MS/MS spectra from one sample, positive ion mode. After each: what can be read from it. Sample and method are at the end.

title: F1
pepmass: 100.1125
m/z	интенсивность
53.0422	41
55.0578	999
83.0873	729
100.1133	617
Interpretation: Ion formula C6H14N+; adduct and structure open. Observed at 17.9 min.

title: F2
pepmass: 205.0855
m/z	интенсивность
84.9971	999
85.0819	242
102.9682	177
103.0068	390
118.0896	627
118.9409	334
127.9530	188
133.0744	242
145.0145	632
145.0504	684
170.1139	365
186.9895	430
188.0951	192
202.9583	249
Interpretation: Likely calcium adduct ion: CaC6H17N2O3+. A better scan would help confirm this. Confidence 0.69. Observed at 18.0 min.

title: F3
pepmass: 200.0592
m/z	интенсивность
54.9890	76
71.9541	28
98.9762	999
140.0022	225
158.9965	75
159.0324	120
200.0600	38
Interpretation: Likely calcium adduct ion: CaC7H14NO3+. Confidence 0.58. Observed at 18.0 min.

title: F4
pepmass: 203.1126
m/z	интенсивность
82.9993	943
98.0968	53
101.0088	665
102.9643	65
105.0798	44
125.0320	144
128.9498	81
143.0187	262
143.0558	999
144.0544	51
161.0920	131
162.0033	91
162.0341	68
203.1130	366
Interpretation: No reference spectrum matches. No confident formula. Small ions: 161.0920 C6H13N2O3+. Observed at 18.1 min.

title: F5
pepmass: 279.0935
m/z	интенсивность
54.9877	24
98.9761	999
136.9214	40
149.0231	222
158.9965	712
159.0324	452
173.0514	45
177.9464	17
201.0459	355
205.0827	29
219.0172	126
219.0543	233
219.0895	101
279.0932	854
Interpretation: Ion formula C18H16OP+; adduct and structure open. Much of the strong signal is not assigned to this ion. Observed at 18.1 min.

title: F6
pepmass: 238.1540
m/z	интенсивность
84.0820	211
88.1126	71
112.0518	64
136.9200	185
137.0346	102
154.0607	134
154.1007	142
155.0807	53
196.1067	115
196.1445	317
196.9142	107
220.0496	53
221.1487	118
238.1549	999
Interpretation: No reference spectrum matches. No confident formula. Precursor loses C2H2O to 196.1445, C3H6 to 196.1067. Small ions: 154.0607 C6H8N3O2+, 88.1126 C5H14N+. Observed at 18.1 min.

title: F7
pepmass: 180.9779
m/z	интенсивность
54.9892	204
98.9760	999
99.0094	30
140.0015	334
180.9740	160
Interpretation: Likely inorganic or metal-containing ion. Confidence 0.80. Observed at 18.1 min.

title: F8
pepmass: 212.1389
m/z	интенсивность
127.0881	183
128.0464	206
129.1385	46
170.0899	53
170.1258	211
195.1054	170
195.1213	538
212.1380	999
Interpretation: Ion formula probably C10H18N3O2+. Observed at 18.2 min.

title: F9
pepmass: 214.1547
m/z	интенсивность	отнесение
54.9884	31
85.0413	250
86.0460	29
113.0352	374	C4H5N2O2+
127.0866	297	C6H11N2O+ (C4H9NO lost)
130.0993	71
155.0793	252
156.0732	52
172.1057	157
172.1429	115
197.0955	110
197.1292	876	C10H17N2O2+ (NH3 lost)
197.1630	117
214.1548	999	C10H20N3O2+ precursor
Interpretation: Likely formula C10H19N3O2 ([M+H]+, ion C10H20N3O2+). A better scan would help confirm this. Confidence 0.76. Observed at 18.2 min.

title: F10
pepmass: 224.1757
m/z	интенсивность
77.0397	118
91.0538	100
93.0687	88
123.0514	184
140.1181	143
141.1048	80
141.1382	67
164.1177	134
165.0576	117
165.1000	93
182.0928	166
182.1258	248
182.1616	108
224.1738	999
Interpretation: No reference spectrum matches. No confident formula. Small ions: 164.1177 C9H14N3+, 141.1382 C8H17N2+, 91.0538 C7H7+. Often a marker: 91.0538 (benzyl or tropylium); isomers are possible. Observed at 18.2 min.

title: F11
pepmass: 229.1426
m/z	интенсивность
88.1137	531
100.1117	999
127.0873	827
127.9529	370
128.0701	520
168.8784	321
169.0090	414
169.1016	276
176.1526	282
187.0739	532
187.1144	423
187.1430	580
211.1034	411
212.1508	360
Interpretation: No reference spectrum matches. No confident formula. Small ions: 100.1117 C6H14N+. Observed at 18.2 min.

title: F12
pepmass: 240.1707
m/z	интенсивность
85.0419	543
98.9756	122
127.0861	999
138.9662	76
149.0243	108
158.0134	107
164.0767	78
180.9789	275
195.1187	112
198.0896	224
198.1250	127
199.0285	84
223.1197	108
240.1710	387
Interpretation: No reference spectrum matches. No confident formula. Precursor loses C3H6 to 198.1250. Observed at 18.2 min.

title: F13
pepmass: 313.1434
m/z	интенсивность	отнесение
65.0403	22
91.0553	745	C7H7+
100.1127	35
121.0279	45	C7H5O2+
127.0881	28
149.0236	999	C8H5O3+
205.0856	299	C12H13O3+
214.1473	22
234.8947	42
239.0725	60
255.1619	20
271.9386	25
296.1845	35
313.1441	450	C19H21O4+ precursor
Interpretation: Likely Benzyl butyl phthalate, CCCCOC(=O)c1ccccc1C(=O)OCc1ccccc1 or a close isomer (C19H20O4, [M+H]+). Confidence 0.80. Observed at 18.2 min.
Ranked candidates for C19H20O4 [M+H]+: 44% Benzyl butyl phthalate, CCCCOC(=O)c1ccccc1C(=O)OCc1ccccc1; 56% none of these

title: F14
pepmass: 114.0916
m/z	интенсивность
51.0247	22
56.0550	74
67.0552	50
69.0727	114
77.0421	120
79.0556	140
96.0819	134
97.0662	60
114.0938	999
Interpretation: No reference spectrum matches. No confident formula. Precursor loses NH3 to 97.0662, H2O to 96.0819, H2O + NH3 to 79.0556. Small ions: 67.0552 C5H7+. Observed at 18.2 min.

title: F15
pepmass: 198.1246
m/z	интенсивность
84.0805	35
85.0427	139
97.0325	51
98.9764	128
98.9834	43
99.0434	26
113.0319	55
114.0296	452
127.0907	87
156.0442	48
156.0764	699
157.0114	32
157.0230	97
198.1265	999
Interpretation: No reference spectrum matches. No confident formula. Small ions: 156.0764 C6H10N3O2+, 84.0805 C5H10N+. Observed at 18.2 min.

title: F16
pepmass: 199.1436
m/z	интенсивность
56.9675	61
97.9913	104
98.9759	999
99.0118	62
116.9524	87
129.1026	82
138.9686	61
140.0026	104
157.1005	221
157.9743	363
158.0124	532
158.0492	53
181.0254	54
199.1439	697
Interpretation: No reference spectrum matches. No confident formula. Small ions: 129.1026 C6H13N2O+. Observed at 18.2 min.

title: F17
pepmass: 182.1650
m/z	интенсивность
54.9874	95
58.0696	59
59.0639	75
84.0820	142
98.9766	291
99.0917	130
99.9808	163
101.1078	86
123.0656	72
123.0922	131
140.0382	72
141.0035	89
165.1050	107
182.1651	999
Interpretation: Ion formula probably C10H20N3+. A better scan would help confirm this. Observed at 18.3 min.

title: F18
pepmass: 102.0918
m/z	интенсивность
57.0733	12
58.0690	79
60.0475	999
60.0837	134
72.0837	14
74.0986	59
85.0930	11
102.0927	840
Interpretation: Ion formula probably C5H12NO+. Observed at 18.4 min.

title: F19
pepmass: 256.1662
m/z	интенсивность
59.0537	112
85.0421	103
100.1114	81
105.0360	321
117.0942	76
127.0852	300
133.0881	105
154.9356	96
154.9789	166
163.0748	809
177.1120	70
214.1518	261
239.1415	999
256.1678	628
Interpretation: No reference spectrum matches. No confident formula. Small ions: 100.1114 C6H14N+. Observed at 18.4 min.

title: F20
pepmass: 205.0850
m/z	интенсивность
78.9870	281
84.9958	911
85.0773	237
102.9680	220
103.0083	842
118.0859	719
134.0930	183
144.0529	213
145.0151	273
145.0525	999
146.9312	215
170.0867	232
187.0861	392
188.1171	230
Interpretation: Likely calcium adduct ion: CaC6H17N2O3+. A better scan would help confirm this. Confidence 0.69. Observed at 18.4 min.

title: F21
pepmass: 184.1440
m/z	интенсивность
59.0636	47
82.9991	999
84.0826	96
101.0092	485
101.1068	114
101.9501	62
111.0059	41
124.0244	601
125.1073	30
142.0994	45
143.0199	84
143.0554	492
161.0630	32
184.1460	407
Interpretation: Ion formula C9H18N3O+; adduct and structure open. This ion alone may not settle the call. Much of the strong signal is not assigned to this ion. Observed at 18.5 min.

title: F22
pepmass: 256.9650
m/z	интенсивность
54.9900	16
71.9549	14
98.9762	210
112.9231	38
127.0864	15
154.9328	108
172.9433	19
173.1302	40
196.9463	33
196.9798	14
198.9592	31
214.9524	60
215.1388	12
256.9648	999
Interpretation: Likely inorganic or metal-containing ion. Confidence 0.80. Observed at 18.5 min.

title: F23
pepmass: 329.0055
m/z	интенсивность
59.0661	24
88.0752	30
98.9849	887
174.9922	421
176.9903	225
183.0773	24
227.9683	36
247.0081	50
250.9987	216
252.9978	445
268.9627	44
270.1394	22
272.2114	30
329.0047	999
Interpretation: Ion formula probably C9H19Cl3O4P+. What was isolated is the M+2 isotope of that ion. Observed at 18.6 min.

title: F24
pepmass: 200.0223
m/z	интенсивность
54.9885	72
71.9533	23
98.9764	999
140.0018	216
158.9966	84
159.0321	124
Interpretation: Likely calcium adduct ion: CaC6H10NO4+. Confidence 0.80. Observed at 18.6 min.

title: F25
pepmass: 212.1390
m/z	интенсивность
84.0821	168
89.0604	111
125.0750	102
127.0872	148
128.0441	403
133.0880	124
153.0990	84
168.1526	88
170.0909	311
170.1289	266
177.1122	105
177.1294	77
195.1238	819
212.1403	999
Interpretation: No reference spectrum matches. No confident formula. Precursor loses C2H2O to 170.1289. Small ions: 127.0872 C6H11N2O+, 89.0604 C4H9O2+. Observed at 18.6 min.

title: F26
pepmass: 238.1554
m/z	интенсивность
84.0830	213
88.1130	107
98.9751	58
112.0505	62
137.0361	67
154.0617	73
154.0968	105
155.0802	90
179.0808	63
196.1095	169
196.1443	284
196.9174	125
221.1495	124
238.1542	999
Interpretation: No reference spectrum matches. No confident formula. Precursor loses C2H2O to 196.1443, C3H6 to 196.1095. Small ions: 154.0968 C7H12N3O+, 88.1130 C5H14N+. Observed at 18.7 min.

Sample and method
Organism or sample type: Homo sapiens
Treatment: peak exercise
Clinical group: healthy control
Method: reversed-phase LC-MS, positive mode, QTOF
Material: plasma
Project: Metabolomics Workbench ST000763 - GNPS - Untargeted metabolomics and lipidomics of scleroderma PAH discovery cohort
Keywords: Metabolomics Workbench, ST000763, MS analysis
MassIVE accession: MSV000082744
